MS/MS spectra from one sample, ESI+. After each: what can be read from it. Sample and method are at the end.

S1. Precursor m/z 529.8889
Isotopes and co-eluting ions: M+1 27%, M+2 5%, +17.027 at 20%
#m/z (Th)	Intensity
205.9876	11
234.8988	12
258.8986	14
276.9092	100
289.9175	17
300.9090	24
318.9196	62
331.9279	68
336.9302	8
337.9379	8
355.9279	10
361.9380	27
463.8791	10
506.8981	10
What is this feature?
Likely inorganic or metal-containing ion. (p = 0.80). It comes off at 2633 s.

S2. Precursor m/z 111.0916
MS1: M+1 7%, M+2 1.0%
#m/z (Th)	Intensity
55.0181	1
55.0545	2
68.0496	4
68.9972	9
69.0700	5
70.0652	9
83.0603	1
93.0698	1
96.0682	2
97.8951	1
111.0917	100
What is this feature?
Composition C6H11N2+; not identified further. (p = 0.97). It comes off at 2650 s.
Assigned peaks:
  55.0545 C4H7+ (loss of C2H4N2)
  68.0496 C4H6N+ (loss of C2H5N)
  69.0700 C5H9+ (loss of CH2N2)
  70.0652 C4H8N+ (loss of C2H3N)
  83.0603 C4H7N2+ (loss of C2H4)
  111.0917 C6H11N2+ (precursor)

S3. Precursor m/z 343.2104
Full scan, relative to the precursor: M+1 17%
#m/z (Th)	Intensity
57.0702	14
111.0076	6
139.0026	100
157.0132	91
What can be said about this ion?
[M+H]+ of C18H30O6; a weak lead is tributyl (Z)-prop-1-ene-1,2,3-tricarboxylate, CCCCOC(=O)C=C(CC(=O)OCCCC)C(=O)OCCCC or something close to it. Class: Carboxylic acids and derivatives. (p = 0.53). It comes off at 2653 s.
Assigned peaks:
  57.0702 C4H9+
  111.0076 C5H3O3+
  157.0132 C6H5O5+

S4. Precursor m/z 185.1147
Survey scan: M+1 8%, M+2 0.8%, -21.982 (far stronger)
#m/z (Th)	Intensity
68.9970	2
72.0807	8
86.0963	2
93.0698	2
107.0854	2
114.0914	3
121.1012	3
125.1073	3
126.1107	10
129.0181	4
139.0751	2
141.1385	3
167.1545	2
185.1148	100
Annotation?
Fragments with one fitting formula: 125.1073 C7H13N2+, 114.0914 C6H12NO+. It comes off at 2650 s.

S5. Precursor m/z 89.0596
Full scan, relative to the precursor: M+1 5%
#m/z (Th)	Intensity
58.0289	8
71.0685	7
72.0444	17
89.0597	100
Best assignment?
Tentative composition C4H9O2+. This ion alone may not settle the call. It comes off at 2640 s.

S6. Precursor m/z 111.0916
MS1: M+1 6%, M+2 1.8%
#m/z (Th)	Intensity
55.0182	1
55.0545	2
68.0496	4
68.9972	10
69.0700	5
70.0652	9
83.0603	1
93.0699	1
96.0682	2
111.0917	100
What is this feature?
Composition C6H11N2+; not identified further. (p = 0.97). It comes off at 2643 s.
Assigned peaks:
  55.0545 C4H7+ (loss of C2H4N2)
  68.0496 C4H6N+ (loss of C2H5N)
  69.0700 C5H9+ (loss of CH2N2)
  70.0652 C4H8N+ (loss of C2H3N)
  83.0603 C4H7N2+ (loss of C2H4)
  111.0917 C6H11N2+ (precursor)

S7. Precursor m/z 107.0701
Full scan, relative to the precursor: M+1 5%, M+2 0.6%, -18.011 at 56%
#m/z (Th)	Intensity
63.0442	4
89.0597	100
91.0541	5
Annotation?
[M+H]+ of C4H10O3, probably Diethylene glycol, OCCOCCO. Class: Organooxygen compounds. (p = 0.71). It comes off at 2644 s.
Chance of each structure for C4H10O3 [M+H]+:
  Diethylene glycol, OCCOCCO, p=71%
  none of these, p=29%
Assigned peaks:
  63.0442 C2H7O2+ (loss of C2H4O)
  89.0597 C4H9O2+ (loss of H2O)

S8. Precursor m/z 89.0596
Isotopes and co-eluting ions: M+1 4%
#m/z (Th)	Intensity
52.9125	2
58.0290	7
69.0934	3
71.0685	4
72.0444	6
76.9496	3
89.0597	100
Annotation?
Tentative composition C4H9O2+. This ion alone may not settle the call. It comes off at 2647 s.

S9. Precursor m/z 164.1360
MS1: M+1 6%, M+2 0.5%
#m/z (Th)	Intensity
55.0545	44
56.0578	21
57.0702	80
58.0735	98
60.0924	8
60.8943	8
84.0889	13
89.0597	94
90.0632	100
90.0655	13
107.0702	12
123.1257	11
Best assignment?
No confident match or formula. It comes off at 2637 s.

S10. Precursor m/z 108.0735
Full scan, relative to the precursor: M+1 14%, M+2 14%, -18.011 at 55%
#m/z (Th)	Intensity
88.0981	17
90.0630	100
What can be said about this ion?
Tentative composition C4H11O3+. The selected precursor is its M+1 isotope peak. It comes off at 2646 s.

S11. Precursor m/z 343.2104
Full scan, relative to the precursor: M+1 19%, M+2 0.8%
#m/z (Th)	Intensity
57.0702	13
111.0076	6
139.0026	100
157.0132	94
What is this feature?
[M+H]+ of C18H30O6; a weak lead is tributyl (Z)-prop-1-ene-1,2,3-tricarboxylate, CCCCOC(=O)C=C(CC(=O)OCCCC)C(=O)OCCCC or something close to it. (p = 0.53). It comes off at 2645 s.
Assigned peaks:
  57.0702 C4H9+
  111.0076 C5H3O3+
  157.0132 C6H5O5+

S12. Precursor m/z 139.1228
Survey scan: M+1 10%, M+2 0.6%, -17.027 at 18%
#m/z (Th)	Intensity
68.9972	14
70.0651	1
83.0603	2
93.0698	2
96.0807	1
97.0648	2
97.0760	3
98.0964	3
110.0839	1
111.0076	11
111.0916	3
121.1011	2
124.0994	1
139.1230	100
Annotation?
Tentative composition C8H15N2+. It comes off at 2633 s.

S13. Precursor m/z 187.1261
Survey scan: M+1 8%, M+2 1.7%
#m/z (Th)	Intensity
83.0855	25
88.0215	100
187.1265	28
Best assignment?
[M+H]+ of C9H18N2S, probably 3-cyclohexyl-1,1-dimethylthiourea, CN(C)C(=S)NC1CCCCC1. (p = 0.74). It comes off at 2639 s.
Chance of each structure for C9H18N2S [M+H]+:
  3-cyclohexyl-1,1-dimethylthiourea, CN(C)C(=S)NC1CCCCC1, p=74%
  none of these, p=26%
Assigned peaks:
  83.0855 C6H11+ from *C1CCCCC1
  88.0215 C3H6NS+ (loss of C6H13N)
  187.1265 C9H19N2S+ (precursor)

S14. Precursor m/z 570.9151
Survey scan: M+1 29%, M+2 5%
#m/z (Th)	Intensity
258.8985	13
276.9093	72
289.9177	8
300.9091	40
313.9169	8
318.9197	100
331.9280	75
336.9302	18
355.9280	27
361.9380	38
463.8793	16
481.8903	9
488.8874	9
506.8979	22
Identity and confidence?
Likely inorganic or metal-containing ion. (p = 0.80). It comes off at 2647 s.

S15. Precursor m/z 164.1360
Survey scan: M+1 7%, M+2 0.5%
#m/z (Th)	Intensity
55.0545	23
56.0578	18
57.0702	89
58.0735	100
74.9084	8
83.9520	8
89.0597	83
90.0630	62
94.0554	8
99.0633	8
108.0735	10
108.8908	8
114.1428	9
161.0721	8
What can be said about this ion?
Unknown. It comes off at 2652 s.

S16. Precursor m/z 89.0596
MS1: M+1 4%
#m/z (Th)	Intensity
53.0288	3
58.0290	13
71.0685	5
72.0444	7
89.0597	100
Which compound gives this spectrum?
Tentative composition C4H9O2+. This ion alone may not settle the call. It comes off at 2654 s.

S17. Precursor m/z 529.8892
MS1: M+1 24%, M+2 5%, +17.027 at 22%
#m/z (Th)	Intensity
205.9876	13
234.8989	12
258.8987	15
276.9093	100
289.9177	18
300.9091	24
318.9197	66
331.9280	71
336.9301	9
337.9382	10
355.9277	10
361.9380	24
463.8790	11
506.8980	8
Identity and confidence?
Likely inorganic or metal-containing ion. (p = 0.80). It comes off at 2648 s.

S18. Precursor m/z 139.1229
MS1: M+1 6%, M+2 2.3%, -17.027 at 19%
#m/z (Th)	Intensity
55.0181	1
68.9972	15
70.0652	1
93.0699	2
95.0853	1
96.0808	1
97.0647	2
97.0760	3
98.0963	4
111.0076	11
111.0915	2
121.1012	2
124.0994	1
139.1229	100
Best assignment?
Tentative composition C8H15N2+. It comes off at 2641 s.

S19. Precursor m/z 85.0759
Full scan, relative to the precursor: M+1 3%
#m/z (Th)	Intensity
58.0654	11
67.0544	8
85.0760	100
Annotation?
Likely formula C4H8N2 ([M+H]+, ion C4H9N2+). A better scan would help confirm this. (p = 0.80). It comes off at 2643 s.
Chance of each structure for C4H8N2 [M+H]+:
  Dimethylaminoacetonitrile, CN(C)CC#N, p=9%
  2-amino-2-methylpropanenitrile, CC(C)(N)C#N, p=4%
  none of these, p=87%
Assigned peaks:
  58.0654 C3H8N+ (loss of HCN)
  85.0760 C4H9N2+ (precursor)

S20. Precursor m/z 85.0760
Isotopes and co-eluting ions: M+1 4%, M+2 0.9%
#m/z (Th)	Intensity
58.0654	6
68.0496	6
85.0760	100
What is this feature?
Likely formula C4H8N2 ([M+H]+, ion C4H9N2+). (p = 0.71). It comes off at 2651 s.
Chance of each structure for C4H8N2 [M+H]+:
  4-aminobutanenitrile, N#CCCCN, p=6%
  2-methylpropane-1,3-diimine, CC(C=N)C=N, p=4%
  none of these, p=90%
Assigned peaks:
  58.0654 C3H8N+ (loss of HCN)
  68.0496 C4H6N+ (loss of NH3)
  85.0760 C4H9N2+ (precursor)

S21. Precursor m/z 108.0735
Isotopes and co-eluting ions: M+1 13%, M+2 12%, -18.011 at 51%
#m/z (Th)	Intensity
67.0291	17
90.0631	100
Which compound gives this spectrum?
Tentative composition C4H11O3+. The selected precursor is its M+1 isotope peak. It comes off at 2638 s.

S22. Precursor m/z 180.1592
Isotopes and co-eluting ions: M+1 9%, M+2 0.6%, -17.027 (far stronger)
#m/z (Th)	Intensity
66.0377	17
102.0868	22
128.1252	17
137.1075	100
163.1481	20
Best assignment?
No confident match or formula. It comes off at 2652 s.

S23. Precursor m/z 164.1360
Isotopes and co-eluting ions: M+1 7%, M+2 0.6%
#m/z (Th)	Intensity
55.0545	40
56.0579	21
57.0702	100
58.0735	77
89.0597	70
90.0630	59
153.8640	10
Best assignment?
Not annotated. It comes off at 2645 s.

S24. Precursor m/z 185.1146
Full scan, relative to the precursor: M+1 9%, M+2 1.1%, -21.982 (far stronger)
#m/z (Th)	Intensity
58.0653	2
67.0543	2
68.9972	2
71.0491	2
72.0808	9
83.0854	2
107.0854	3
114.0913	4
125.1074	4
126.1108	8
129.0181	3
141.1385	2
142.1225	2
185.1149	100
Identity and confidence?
Fragments with one fitting formula: 125.1074 C7H13N2+, 114.0913 C6H12NO+. It comes off at 2635 s.

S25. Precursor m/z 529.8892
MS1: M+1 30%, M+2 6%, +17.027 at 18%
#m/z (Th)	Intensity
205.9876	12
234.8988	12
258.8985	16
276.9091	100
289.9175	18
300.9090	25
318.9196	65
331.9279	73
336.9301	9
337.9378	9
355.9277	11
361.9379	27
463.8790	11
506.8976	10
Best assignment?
Likely inorganic or metal-containing ion. (p = 0.80). It comes off at 2640 s.

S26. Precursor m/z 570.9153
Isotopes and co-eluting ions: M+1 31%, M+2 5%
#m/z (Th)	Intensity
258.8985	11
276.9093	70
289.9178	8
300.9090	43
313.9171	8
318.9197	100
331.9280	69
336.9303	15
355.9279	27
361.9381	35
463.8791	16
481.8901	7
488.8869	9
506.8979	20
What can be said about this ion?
Likely inorganic or metal-containing ion. (p = 0.80). It comes off at 2655 s.

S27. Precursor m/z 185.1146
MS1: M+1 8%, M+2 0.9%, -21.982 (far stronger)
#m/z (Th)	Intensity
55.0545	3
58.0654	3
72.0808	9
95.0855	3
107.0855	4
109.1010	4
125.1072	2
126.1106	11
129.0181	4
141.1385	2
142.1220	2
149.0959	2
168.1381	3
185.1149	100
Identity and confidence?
Fragments with one fitting formula: 125.1072 C7H13N2+. It comes off at 2642 s.

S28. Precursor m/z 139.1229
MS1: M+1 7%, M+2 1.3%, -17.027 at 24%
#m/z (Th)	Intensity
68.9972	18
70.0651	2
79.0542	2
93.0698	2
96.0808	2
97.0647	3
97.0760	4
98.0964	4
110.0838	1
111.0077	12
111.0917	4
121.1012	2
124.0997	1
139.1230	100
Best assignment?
Tentative composition C8H15N2+. It comes off at 2648 s.

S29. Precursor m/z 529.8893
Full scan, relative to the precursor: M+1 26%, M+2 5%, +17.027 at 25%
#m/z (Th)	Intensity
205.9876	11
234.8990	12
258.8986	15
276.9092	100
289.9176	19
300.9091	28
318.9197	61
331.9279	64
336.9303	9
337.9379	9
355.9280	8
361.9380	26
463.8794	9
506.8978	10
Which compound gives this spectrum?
Likely inorganic or metal-containing ion. (p = 0.80). It comes off at 2655 s.

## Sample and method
Organism or sample type: Mus musculus
Mass spectrometer: Thermo Exactive Plus Orbitrap
Genotype: wild type
Material: bone marrow-derived macrophages
Treatment: cystine starvation
Time: 9 h
Method: HILIC, positive mode
Sample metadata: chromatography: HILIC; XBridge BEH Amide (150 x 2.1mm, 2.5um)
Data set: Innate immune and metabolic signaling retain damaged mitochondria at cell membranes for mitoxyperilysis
